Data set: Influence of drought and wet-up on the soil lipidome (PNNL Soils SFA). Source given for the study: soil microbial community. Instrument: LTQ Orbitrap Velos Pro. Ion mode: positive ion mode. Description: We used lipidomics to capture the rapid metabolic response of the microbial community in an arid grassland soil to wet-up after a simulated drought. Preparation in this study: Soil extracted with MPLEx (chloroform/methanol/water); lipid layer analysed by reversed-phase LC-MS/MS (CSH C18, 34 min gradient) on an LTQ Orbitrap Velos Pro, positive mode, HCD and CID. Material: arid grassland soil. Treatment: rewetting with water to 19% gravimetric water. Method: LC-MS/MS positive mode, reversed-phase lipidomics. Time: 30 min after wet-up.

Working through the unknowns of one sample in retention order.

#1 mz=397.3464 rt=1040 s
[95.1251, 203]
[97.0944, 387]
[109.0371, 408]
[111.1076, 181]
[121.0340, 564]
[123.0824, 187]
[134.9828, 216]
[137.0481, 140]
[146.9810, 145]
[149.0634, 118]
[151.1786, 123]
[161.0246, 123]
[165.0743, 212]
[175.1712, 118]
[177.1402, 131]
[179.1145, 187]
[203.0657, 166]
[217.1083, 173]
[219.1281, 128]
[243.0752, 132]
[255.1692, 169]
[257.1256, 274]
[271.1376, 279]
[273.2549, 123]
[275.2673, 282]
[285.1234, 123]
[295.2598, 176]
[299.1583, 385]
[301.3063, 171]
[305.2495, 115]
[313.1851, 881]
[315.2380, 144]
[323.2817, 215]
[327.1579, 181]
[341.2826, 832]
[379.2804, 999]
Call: Best ion formula, uncertain: C28H45O+. A better scan would help confirm this. Much of the strong signal is not assigned to this ion.

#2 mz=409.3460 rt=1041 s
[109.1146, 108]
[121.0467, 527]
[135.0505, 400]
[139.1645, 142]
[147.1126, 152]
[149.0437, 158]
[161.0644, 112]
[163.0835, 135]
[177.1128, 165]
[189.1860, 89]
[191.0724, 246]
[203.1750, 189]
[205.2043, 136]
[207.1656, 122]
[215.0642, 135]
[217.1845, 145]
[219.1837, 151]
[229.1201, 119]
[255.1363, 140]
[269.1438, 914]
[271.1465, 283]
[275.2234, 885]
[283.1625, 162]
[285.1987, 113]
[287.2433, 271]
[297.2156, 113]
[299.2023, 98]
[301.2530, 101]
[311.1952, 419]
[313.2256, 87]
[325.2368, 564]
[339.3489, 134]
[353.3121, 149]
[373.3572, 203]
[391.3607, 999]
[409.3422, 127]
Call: Ion formula C29H45O+; adduct and structure open. A better scan would help confirm this. Much of the strong signal is not assigned to this ion.

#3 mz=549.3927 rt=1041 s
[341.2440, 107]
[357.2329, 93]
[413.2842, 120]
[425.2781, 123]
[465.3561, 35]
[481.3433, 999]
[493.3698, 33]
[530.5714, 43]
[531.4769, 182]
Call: Best ion formula, uncertain: C36H53O4+. Likely class: Prenol lipids. A better scan would help confirm this. (p = 0.78).
Assigned peaks: 481.3433 = C35H45O+ (loss of CH8O3)
